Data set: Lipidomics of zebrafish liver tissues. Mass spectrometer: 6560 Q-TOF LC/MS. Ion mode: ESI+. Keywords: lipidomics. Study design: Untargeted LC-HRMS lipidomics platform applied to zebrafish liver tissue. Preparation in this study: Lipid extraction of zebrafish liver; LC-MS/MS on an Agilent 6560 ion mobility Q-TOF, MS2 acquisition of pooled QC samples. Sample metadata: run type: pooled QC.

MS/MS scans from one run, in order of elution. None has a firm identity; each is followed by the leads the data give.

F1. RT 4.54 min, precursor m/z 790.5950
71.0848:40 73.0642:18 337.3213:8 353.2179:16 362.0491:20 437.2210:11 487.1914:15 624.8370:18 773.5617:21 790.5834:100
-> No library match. No confident formula. Losses from the precursor: NH3 to 773.5617. By mass alone: 71.0848 C5H11+.

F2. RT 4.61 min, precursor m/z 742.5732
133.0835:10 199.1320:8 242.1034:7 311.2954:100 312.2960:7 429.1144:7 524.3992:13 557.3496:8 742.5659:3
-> Tentatively CCCCCCCCCCCCCCCCCC(=O)OCCOCCOCCOCCOCCOCCOCCOCCOCCOCCO or a related isomer (C38H76O12, [M+NH4]+). Likely class: Fatty Acyls.
Chance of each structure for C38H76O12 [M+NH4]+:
CCCCCCCCCCCCCCCCCC(=O)OCCOCCOCCOCCOCCOCCOCCOCCOCCOCCO 0.66
none of these 0.34
Peak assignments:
199.1320 = C11H19O3+
242.1034 = C11H16NO5+
311.2954 = C20H39O2+
557.3496 = C26H53O12+
742.5659 = C38H80NO12+ precursor

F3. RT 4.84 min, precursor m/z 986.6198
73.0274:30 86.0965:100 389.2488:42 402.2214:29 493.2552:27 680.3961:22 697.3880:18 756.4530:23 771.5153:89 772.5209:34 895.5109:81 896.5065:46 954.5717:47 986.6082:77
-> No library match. No confident formula. By mass alone: 86.0965 C5H12N+, 73.0274 C3H5O2+.

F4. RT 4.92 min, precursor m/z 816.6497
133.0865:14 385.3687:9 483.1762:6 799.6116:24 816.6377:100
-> Best ion formula, uncertain: C42H90NO13+.
Chance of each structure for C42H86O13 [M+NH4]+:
CCCCCCCCCCCCCCCCCCOCCOCCOCCOCCOCCOCCOCCOCCOCCOCCOCCOCCO 0.37
none of these 0.63
Peak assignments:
133.0865 = C6H13O3+
385.3687 = C24H49O3+
799.6116 = C42H87O13+ (NH3 lost)
816.6377 = C42H90NO13+ precursor

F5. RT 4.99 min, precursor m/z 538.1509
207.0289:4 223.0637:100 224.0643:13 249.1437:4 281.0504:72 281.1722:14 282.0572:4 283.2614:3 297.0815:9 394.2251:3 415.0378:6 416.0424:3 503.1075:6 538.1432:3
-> Reads as siloxane background ion.

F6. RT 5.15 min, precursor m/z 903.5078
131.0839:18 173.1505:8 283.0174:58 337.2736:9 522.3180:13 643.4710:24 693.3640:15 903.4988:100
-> Probably PI 38:7, C47H77O13P, as [M+Na]+.
Peak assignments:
283.0174 = C6H13NaO9P+
337.2736 = C21H37O3+
903.4988 = C47H77NaO13P+ precursor

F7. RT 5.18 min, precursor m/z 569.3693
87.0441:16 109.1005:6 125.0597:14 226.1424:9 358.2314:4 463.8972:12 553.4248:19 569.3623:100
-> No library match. No confident formula. By mass alone: 109.1005 C8H13+, 87.0441 C4H7O2+.

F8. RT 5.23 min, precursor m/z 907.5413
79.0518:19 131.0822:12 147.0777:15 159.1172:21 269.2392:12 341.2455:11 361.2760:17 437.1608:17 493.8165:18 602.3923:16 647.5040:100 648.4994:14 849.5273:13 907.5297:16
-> Probably PI 40:8, C49H79O13P, as [M+H]+.
Peak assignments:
159.1172 = C12H15+
437.1608 = C25H25O7+
849.5273 = C47H78O11P+ (C2H2O2 lost)
907.5297 = C49H80O13P+ precursor

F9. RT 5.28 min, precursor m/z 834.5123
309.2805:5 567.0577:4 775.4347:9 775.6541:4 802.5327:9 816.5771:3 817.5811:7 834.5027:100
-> Best ion formula, uncertain: C44H78KNO9P+. This ion alone may not settle the call.

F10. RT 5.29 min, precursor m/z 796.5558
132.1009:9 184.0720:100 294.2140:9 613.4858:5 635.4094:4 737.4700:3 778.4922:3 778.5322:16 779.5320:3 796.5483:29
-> Probably PC 36:5;O, C44H78NO9P, as [M+H]+.
Peak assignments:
132.1009 = C6H14NO2+
184.0720 = C5H15NO4P+
635.4094 = C36H60O7P+
778.5322 = C44H77NO8P+ (H2O lost)
796.5483 = C44H79NO9P+ precursor

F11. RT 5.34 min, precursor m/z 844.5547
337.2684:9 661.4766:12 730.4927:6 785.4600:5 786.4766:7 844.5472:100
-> C46H80NNaO9P+; most likely C46H80NO9P as [M+Na]+. No structure assigned.
Peak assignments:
786.4766 = C43H72NaO9P+•
844.5472 = C46H80NNaO9P+ precursor

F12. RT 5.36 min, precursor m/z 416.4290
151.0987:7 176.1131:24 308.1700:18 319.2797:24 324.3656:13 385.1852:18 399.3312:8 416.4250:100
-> Best ion formula, uncertain: C29H54N+.

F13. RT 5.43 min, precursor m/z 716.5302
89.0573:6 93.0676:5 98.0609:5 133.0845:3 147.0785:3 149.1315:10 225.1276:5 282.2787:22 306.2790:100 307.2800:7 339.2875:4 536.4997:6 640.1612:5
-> Tentatively LNAPE 16:0/N-18:2, CCCCCC=CCC=CCCCCCCCC(=O)NCCOP(=O)(O)OCC(O)COC(=O)CCCCCCCCCCCCCCC or a related isomer (C39H74NO8P, [M+H]+). Likely class: Glycerophospholipids.
Chance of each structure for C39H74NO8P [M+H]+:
LNAPE 16:0/N-18:2, CCCCCC=CCC=CCCCCCCCC(=O)NCCOP(=O)(O)OCC(O)COC(=O)CCCCCCCCCCCCCCC 0.58
CCCCCC=CCC=CCCCCCCCC(=O)NCCOP(=O)(O)OCC(COCCCCCCCCCCCCCC)OC(C)=O 0.06
CCCCCC=CCC=CCCCCCCCC(=O)NCCOP(=O)(O)OCC(COCCCCCCCCCCC(C)C)OC(=O)CC 0.04
CCCCCCC=CCCCCCCCC(=O)NCCOP(=O)(O)OCC(O)COC(=O)CCCCCCCC=CCCCCCCCC 0.03
none of these 0.29
Peak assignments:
98.0609 = C5H8NO+
149.1315 = C11H17+
225.1276 = C16H17O+
282.2787 = C18H36NO+
306.2790 = C20H36NO+
536.4997 = C34H66NO3+

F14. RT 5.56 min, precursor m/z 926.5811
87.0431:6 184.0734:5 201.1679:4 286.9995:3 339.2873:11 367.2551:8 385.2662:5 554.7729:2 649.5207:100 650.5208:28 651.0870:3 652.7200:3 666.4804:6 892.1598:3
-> Best ion formula, uncertain: C49H85NO13P+.
Peak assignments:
87.0431 = C4H7O2+
184.0734 = C5H15NO4P+
339.2873 = C21H39O3+
650.5208 = C35H72NO9+

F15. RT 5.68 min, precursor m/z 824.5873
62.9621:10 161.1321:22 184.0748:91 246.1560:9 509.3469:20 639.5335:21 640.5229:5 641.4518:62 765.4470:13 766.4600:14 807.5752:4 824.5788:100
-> C46H83NO9P+; most likely C46H82NO9P as [M+H]+. No structure assigned.
Peak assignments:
161.1321 = C12H17+
184.0748 = C12H10NO+
641.4518 = C36H66O7P+
824.5788 = C46H83NO9P+ precursor

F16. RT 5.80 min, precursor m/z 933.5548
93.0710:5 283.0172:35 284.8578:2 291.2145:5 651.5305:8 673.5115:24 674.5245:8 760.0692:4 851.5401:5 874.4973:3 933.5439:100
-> C49H83NaO13P+; most likely C49H83O13P as [M+Na]+. No structure assigned. Likely class: Glycerophospholipids.
Peak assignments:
283.0172 = C6H13NaO9P+
291.2145 = C15H31O5+
933.5439 = C49H83NaO13P+ precursor

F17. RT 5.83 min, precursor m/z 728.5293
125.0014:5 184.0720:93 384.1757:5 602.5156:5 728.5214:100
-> C40H75NO8P+; most likely C40H74NO8P as [M+H]+. No structure assigned. Likely class: Glycerophospholipids.
Peak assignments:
184.0720 = C5H15NO4P+
602.5156 = C38H68NO4+
728.5214 = C40H75NO8P+ precursor

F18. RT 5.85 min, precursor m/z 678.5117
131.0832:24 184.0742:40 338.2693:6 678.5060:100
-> Probably PC 28:0, C36H72NO8P, as [M+H]+.
Peak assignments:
184.0742 = C5H15NO4P+
338.2693 = C20H36NO3+
678.5060 = C36H73NO8P+ precursor

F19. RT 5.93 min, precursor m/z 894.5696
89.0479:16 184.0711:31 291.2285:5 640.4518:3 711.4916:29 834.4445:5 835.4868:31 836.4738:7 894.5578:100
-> Best ion formula, uncertain: C50H82NNaO9P+.
Peak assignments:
291.2285 = C17H32NaO2+
835.4868 = C47H73NaO9P+ (C3H9N lost)
894.5578 = C50H82NNaO9P+ precursor

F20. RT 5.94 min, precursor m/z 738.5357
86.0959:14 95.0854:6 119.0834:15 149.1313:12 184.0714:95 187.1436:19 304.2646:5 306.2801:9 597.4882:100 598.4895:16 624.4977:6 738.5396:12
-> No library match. No confident formula. By mass alone: 95.0854 C7H11+, 86.0959 C5H12N+.

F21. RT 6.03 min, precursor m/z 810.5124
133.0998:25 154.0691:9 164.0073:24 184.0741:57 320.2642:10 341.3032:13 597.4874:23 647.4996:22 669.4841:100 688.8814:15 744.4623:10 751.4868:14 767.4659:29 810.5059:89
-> Best ion formula, uncertain: C47H73NO8P+.

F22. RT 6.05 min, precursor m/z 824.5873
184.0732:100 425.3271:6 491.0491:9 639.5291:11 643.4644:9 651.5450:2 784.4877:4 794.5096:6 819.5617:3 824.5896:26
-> C46H83NO9P+; most likely C46H82NO9P as [M+H]+. No structure assigned. Likely class: Glycerophospholipids.
Peak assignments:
184.0732 = C5H15NO4P+
425.3271 = C25H45O5+

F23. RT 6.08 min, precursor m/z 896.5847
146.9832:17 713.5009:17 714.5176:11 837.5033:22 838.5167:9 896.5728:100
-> C50H84NNaO9P+; most likely C50H84NO9P as [M+Na]+. No structure assigned. Likely class: Glycerophospholipids.
Peak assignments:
146.9832 = C4H4O4P+
837.5033 = C47H75NaO9P+ (C3H9N lost)
896.5728 = C50H84NNaO9P+ precursor

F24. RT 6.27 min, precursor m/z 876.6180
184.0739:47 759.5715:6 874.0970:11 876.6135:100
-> Probably PC 42:7;O, C50H86NO9P, as [M+H]+.
Peak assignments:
184.0739 = C5H15NO4P+
876.6135 = C50H87NO9P+ precursor

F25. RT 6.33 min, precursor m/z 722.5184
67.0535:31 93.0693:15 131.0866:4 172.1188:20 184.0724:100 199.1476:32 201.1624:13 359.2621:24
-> Best ion formula, uncertain: C41H73NO7P+. Likely class: Glycerophospholipids.
Peak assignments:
67.0535 = C5H7+
93.0693 = C7H9+
184.0724 = C5H15NO4P+
199.1476 = C15H19+
201.1624 = C15H21+
359.2621 = C26H33N+•

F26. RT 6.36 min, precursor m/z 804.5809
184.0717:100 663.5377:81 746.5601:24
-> Best ion formula, uncertain: C43H83NO10P+.

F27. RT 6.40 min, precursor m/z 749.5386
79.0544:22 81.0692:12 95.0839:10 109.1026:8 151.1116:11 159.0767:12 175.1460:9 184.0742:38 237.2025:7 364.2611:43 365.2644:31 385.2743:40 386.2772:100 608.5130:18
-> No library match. No confident formula. Losses from the precursor: C2H8NO4P to 608.5130. By mass alone: 81.0692 C6H9+, 79.0544 C6H7+.

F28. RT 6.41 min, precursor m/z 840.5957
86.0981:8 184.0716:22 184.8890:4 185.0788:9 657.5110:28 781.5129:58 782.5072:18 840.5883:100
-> Best ion formula, uncertain: C48H84NNaO7P+. Likely class: Glycerophospholipids.
Peak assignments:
185.0788 = C7H14NaO4+
781.5129 = C45H75NaO7P+ (C3H9N lost)
782.5072 = C44H74NNaO7P+ (C4H10 lost)
840.5883 = C48H84NNaO7P+ precursor

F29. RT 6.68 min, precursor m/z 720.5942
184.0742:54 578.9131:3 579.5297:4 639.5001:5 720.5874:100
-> The ion is C40H83NO7P+. Likely class: Glycerophospholipids.
Peak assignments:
184.0742 = C5H15NO4P+
720.5874 = C40H83NO7P+ precursor
